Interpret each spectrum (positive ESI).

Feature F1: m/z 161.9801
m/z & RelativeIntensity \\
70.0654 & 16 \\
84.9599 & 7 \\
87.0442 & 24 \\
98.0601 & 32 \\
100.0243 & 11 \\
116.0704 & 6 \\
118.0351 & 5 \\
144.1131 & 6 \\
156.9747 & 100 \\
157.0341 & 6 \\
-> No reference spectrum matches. No confident formula. Observed at 0.4 min.

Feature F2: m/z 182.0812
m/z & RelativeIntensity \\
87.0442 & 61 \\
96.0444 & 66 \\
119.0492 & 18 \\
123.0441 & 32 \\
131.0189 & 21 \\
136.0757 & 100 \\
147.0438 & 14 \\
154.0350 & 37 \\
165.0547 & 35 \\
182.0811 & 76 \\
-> Likely Tyrosine, NC(Cc1ccc(O)cc1)C(=O)O (C9H11NO3, [M+H]+). Likely class: Carboxylic acids and derivatives. Observed at 0.4 min.
Possible structures for C9H11NO3 [M+H]+ (probability): Tyrosine, NC(Cc1ccc(O)cc1)C(=O)O 0.86; not listed 0.14
Annotated peaks: 182.0811 = C9H12NO3+ (precursor); 165.0547 = C9H9O3+; 147.0438 = C9H7O2+; 136.0757 = C8H10NO+ tyrosine immonium; 123.0441 = C7H7O2+; 119.0492 = C8H7O+; 96.0444 = C5H6NO+; 87.0442 = C4H7O2+

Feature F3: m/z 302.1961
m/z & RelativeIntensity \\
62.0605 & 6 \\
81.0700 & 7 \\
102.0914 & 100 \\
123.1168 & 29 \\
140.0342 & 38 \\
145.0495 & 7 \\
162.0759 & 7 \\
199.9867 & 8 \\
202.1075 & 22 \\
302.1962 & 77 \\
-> [M+H]+ of C15H27NO5; a weak lead is CC1(C)CC(OC(=O)CCC(=O)O)CC(C)(C)N1CCO or something close to it. Observed at 0.4 min.
Possible structures for C15H27NO5 [M+H]+ (probability): CC1(C)CC(O)CC(C)(C)N1CCOC(=O)CCC(=O)O 0.30; CC1(C)CC(OC(=O)CCC(=O)O)CC(C)(C)N1CCO 0.30; not listed 0.40
Annotated peaks: 302.1962 = C15H28NO5+ (precursor); 202.1075 = C9H16NO4+; 162.0759 = C6H12NO4+; 145.0495 = C6H9O4+; 140.0342 = C6H6NO3+; 123.1168 = C9H15+; 102.0914 = C5H12NO+; 81.0700 = C6H9+; 62.0605 = C2H8NO+

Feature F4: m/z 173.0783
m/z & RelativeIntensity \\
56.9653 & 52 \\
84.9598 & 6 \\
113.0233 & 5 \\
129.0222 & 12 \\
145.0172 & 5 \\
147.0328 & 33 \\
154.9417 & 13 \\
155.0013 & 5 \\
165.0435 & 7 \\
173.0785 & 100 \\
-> Ion formula probably C6H14NaO4+. Observed at 0.4 min.

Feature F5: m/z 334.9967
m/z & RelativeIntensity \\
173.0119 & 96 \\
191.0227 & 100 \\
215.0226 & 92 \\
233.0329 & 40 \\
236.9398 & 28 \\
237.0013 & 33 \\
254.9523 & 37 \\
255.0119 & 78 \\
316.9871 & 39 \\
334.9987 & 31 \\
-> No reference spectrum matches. No confident formula. Mass differences fit H2O to 316.9871. Observed at 0.4 min.

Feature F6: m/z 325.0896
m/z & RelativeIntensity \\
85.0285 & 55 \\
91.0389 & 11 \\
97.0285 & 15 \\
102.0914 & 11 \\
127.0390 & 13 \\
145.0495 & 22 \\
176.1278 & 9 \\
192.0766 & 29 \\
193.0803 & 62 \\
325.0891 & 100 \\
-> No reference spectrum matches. No confident formula. Small ions: 145.0495 C6H9O4+, 127.0390 C6H7O3+, 102.0914 C5H12NO+, 97.0285 C5H5O2+, 91.0389 C3H7O3+, 85.0285 C4H5O2+. Observed at 0.4 min.

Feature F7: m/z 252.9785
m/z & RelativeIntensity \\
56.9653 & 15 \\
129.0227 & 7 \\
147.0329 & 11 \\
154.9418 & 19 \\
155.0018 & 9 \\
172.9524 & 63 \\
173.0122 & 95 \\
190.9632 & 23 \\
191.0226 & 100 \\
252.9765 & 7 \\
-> Likely metal adduct ion. Observed at 0.4 min.

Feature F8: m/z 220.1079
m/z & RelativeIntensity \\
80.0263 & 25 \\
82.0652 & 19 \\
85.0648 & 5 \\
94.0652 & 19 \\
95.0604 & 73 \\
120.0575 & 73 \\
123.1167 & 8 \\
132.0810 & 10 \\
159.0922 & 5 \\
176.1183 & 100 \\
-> Likely formula C11H13N3O2 ([M+H]+, ion C11H14N3O2+). Observed at 0.5 min.
Annotated peaks: 176.1183 = C10H14N3+; 159.0922 = C10H11N2+; 132.0810 = C9H10N+; 120.0575 = C8H8O+•; 95.0604 = C5H7N2+; 94.0652 = C6H8N+; 85.0648 = C5H9O+; 82.0652 = C5H8N+; 80.0263 = C5H4O+•

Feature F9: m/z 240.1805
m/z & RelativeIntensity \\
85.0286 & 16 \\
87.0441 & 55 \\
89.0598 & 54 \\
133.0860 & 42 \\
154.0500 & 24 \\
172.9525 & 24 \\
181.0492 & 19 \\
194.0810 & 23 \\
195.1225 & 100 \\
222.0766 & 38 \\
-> Likely formula C10H22O5 ([M+NH4]+, ion C10H26NO5+). Likely class: Organooxygen compounds. A better scan would help confirm this. Observed at 0.5 min.
Possible structures for C10H22O5 [M+NH4]+ (probability): 3,6,9,12-Tetraoxatetradecan-1-ol, CCOCCOCCOCCOCCO 0.39; not listed 0.61
Annotated peaks: 195.1225 = C8H19O5+; 89.0598 = C4H9O2+; 87.0441 = C4H7O2+; 85.0286 = C4H5O2+

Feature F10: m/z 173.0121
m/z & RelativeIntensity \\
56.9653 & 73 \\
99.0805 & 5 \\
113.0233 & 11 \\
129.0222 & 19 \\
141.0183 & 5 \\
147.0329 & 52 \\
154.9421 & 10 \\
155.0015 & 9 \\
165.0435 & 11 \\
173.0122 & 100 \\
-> Likely calcium adduct ion: CaC5H9O4+. Observed at 0.5 min.

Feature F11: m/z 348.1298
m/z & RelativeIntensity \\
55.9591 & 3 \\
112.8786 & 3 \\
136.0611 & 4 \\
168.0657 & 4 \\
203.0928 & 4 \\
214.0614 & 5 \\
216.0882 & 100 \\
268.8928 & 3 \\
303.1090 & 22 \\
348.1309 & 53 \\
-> Likely Kinetin Riboside, OCC1OC(n2cnc3c(NCc4ccco4)ncnc32)C(O)C1O (C15H17N5O5, [M+H]+). Observed at 0.5 min.
Possible structures for C15H17N5O5 [M+H]+ (probability): Kinetin Riboside, OCC1OC(n2cnc3c(NCc4ccco4)ncnc32)C(O)C1O 0.83; not listed 0.17
Annotated peaks: 348.1309 = C15H18N5O5+ (precursor); 303.1090 = C14H15N4O4+; 216.0882 = C10H10N5O+ from *n1cnc2c(NCc3ccco3)ncnc21; 214.0614 = C11H8N3O2+; 203.0928 = C10H11N4O+

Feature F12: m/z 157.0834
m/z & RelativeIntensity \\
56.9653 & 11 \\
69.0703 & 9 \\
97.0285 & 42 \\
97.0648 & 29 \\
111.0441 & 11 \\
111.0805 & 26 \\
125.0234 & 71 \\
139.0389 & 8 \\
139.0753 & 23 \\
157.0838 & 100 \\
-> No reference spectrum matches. No confident formula. Small ions: 111.0441 C6H7O2+, 97.0285 C5H5O2+. Observed at 0.5 min.

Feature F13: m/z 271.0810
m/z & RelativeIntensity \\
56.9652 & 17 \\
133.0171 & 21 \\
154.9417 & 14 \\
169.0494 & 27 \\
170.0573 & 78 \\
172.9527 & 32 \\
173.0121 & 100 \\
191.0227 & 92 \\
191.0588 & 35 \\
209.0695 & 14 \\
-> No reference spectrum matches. No confident formula. Small ions: 169.0494 C8H9O4+. Observed at 0.5 min.

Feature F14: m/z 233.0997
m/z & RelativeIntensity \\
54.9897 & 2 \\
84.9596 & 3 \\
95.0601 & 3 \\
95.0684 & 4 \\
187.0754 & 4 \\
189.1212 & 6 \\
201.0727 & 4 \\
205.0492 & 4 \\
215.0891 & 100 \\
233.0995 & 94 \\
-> Ion formula probably C8H18NaO6+. A better scan would help confirm this. Observed at 0.5 min.
Annotated peaks: 233.0995 = C8H18NaO6+ (precursor); 215.0891 = C8H16NaO5+

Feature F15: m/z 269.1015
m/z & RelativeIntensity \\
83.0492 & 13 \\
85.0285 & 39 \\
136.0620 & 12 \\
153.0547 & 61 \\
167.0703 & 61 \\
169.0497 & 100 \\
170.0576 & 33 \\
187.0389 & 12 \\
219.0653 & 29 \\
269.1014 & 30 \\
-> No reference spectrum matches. Ranked ion formulas (unconfirmed): C13H17O6+ (90% of fragment height). If right, neutral C13H16O6, [M+H]+. Under C13H17O6+: fragments: 219.0653 C12H11O4+, 187.0389 C11H7O3+, 169.0497 C8H9O4+, 167.0703 C9H11O3+, 153.0547 C8H9O3+, 85.0285 C4H5O2+, 83.0492 C5H7O+. Observed at 0.5 min.

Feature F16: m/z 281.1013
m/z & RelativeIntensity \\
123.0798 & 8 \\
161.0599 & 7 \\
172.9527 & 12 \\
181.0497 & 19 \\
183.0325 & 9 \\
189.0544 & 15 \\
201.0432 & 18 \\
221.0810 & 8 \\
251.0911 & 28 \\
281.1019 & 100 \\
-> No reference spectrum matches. No confident formula. Mass differences fit CH2O to 251.0911, C2H4O2 to 221.0810. Observed at 0.5 min.

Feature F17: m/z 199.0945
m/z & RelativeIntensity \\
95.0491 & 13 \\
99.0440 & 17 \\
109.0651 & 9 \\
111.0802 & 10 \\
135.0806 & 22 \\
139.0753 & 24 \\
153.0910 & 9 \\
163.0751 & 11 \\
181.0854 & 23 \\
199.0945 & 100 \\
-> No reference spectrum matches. No confident formula. Small ions: 153.0910 C9H13O2+, 139.0753 C8H11O2+, 111.0802 C7H11O+, 99.0440 C5H7O2+, 95.0491 C6H7O+. Observed at 0.5 min.

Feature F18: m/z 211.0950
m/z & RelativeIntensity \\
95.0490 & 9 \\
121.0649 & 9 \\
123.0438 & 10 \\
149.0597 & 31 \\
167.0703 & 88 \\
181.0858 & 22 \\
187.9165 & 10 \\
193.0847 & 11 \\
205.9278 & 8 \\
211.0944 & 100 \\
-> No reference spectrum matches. No confident formula. Mass differences fit H2O to 193.0847. Small ions: 167.0703 C9H11O3+, 123.0438 C7H7O2+, 121.0649 C8H9O+, 95.0490 C6H7O+. Observed at 0.6 min.

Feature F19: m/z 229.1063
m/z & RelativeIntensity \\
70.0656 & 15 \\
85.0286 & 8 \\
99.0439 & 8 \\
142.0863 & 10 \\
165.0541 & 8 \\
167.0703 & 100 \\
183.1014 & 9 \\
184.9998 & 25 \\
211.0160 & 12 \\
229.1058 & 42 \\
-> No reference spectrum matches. No confident formula. Small ions: 167.0703 C9H11O3+, 99.0439 C5H7O2+, 85.0286 C4H5O2+. Observed at 0.6 min.

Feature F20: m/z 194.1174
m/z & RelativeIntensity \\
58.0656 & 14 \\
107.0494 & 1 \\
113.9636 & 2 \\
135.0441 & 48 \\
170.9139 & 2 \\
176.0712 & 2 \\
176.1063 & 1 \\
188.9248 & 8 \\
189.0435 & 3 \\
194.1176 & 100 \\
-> [M]+ of C11H16NO2; a weak lead is (4-carboxyphenyl)methyl-trimethylazanium, C[N+](C)(C)Cc1ccc(C(=O)O)cc1 or something close to it. Observed at 0.6 min.
Possible structures for C11H16NO2 [M]+ (probability): (4-carboxyphenyl)methyl-trimethylazanium, C[N+](C)(C)Cc1ccc(C(=O)O)cc1 0.50; (3-carboxyphenyl)methyl-trimethylazanium, C[N+](C)(C)Cc1cccc(C(=O)O)c1 0.06; not listed 0.44
Annotated peaks: 194.1176 = C11H16NO2+ (precursor); 135.0441 = C8H7O2+; 58.0656 = C3H8N+

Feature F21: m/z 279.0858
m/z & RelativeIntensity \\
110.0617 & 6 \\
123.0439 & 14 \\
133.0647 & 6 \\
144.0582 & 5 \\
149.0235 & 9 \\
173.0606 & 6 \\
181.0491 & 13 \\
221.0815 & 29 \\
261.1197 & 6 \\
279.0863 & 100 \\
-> Ion formula probably C14H15O6+. Another ion of the same compound would help confirm this. Observed at 0.7 min.
Annotated peaks: 279.0863 = C14H15O6+ (precursor); 221.0815 = C12H13O4+; 181.0491 = C9H9O4+; 173.0606 = C11H9O2+; 149.0235 = C8H5O3+; 133.0647 = C9H9O+; 123.0439 = C7H7O2+

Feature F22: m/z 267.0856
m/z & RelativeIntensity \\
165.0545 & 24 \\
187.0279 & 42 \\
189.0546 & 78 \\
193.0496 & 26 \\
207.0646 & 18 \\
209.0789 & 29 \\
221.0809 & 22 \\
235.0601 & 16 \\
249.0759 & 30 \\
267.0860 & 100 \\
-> Likely formula C13H14O6 ([M+H]+, ion C13H15O6+). Observed at 0.7 min.
Annotated peaks: 267.0860 = C13H15O6+ (precursor); 249.0759 = C13H13O5+; 235.0601 = C12H11O5+; 221.0809 = C12H13O4+; 207.0646 = C11H11O4+; 193.0496 = C10H9O4+; 189.0546 = C11H9O3+; 165.0545 = C9H9O3+

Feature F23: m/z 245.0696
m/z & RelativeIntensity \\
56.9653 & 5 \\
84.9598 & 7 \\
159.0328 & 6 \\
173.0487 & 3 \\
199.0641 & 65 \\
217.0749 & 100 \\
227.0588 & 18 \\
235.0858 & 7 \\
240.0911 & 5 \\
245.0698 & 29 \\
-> Likely metal adduct ion. Observed at 0.7 min.

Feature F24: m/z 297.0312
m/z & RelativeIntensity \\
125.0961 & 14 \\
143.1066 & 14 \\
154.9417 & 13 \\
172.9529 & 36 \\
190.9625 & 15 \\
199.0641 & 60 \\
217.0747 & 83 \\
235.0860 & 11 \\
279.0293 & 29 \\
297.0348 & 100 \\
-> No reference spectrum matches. No confident formula. Mass differences fit SO3 to 217.0747. Observed at 0.7 min.

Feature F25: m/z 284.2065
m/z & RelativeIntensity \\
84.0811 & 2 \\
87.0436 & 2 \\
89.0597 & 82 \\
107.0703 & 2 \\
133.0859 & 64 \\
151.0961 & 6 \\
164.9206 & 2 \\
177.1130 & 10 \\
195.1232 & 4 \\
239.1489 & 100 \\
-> [M+NH4]+ of C12H26O6; best candidate, uncertain: 3,6,9,12,15-Pentaoxaheptadecan-1-ol, CCOCCOCCOCCOCCOCCO. Likely class: Organooxygen compounds. Observed at 0.7 min.
Possible structures for C12H26O6 [M+NH4]+ (probability): 3,6,9,12,15-Pentaoxaheptadecan-1-ol, CCOCCOCCOCCOCCOCCO 0.55; not listed 0.45
Annotated peaks: 239.1489 = C10H23O6+; 151.0961 = C6H15O4+; 133.0859 = C6H13O3+; 89.0597 = C4H9O2+

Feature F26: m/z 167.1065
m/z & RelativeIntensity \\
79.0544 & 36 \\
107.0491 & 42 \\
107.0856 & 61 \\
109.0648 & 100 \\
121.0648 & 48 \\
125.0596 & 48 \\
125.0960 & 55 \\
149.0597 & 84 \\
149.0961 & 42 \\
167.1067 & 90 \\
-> Likely formula C10H14O2 ([M+H]+, ion C10H15O2+). Observed at 0.8 min.
Annotated peaks: 167.1067 = C10H15O2+ (precursor); 149.0961 = C10H13O+; 125.0960 = C8H13O+; 125.0596 = C7H9O2+; 121.0648 = C8H9O+; 109.0648 = C7H9O+; 107.0856 = C8H11+; 107.0491 = C7H7O+; 79.0544 = C6H7+

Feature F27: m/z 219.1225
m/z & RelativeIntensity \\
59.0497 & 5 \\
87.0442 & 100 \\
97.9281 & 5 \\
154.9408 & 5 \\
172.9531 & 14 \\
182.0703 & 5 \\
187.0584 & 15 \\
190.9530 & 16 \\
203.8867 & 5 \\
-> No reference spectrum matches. Ranked ion formulas (unconfirmed): C10H19O5+ (31% of fragment height). Small ions: 87.0442 C4H7O2+. Observed at 0.9 min.

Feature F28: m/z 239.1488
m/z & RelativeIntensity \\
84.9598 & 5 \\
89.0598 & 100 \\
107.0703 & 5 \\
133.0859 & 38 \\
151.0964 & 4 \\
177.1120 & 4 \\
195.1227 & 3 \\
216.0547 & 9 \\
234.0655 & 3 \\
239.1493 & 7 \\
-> Likely pentaethylene glycol, OCCOCCOCCOCCOCCO (C10H22O6, [M+H]+). Likely class: Organooxygen compounds. Observed at 0.9 min.
Possible structures for C10H22O6 [M+H]+ (probability): pentaethylene glycol, OCCOCCOCCOCCOCCO 0.84; not listed 0.16
Annotated peaks: 239.1493 = C10H23O6+ (precursor); 151.0964 = C6H15O4+ from *OCCOCCOCCO; 133.0859 = C6H13O3+ from *CCOCCOCCO; 107.0703 = C4H11O3+ from *OCCOCCO; 89.0598 = C4H9O2+ from *CCOCCO

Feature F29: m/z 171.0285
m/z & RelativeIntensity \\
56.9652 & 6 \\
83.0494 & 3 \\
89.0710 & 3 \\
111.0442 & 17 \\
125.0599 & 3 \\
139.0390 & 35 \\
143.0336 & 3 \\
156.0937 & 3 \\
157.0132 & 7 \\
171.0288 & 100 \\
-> Ion formula probably C7H7O5+. The call may need more than this one scan. Observed at 0.9 min.

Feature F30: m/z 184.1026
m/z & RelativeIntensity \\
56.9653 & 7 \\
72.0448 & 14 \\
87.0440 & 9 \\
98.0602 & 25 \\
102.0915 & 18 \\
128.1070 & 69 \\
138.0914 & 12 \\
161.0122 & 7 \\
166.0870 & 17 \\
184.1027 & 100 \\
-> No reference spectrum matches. No confident formula. Observed at 0.9 min.

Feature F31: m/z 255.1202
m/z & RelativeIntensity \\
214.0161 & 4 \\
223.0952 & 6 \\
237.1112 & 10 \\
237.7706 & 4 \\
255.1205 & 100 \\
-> Ion formula probably C11H20NaO5+. A better scan would help confirm this. Observed at 0.9 min.

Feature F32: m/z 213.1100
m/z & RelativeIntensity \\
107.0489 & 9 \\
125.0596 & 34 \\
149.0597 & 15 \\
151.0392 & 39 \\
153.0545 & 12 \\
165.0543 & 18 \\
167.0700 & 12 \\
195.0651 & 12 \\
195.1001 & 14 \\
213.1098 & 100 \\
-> Ion formula probably C9H18NaO4+. The call may need more than this one scan. Observed at 1.0 min.

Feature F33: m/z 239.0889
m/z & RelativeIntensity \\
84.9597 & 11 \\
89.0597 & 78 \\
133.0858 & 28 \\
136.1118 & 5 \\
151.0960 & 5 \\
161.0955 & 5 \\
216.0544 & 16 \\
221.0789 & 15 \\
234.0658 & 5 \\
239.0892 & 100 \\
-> Likely formula C10H16O5 ([M+Na]+, ion C10H16NaO5+). A better scan would help confirm this. Observed at 1.0 min.
Annotated peaks: 239.0892 = C10H16NaO5+ (precursor); 221.0789 = C10H14NaO4+; 151.0960 = C6H15O4+; 133.0858 = C6H13O3+; 89.0597 = C4H9O2+

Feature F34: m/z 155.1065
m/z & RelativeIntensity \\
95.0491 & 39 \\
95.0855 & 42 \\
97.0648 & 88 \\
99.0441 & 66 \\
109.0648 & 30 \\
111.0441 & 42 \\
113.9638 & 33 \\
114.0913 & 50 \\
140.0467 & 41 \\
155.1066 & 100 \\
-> Likely formula C9H14O2 ([M+H]+, ion C9H15O2+). Observed at 1.0 min.
Annotated peaks: 155.1066 = C9H15O2+ (precursor); 111.0441 = C6H7O2+; 109.0648 = C7H9O+; 99.0441 = C5H7O2+; 97.0648 = C6H9O+; 95.0855 = C7H11+; 95.0491 = C6H7O+

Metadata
Species: Homo sapiens
Mass spectrometer: Q Exactive
Run details: extract: ethanol-water (1:1); clinical group: Staphylococcus aureus device infection; method: C18 reverse phase, positive ESI, Q Exactive; time: day 14; material: nasal cavity swab; treatment: bacteriophage therapy with antibiotics
Title: Bacteriophage
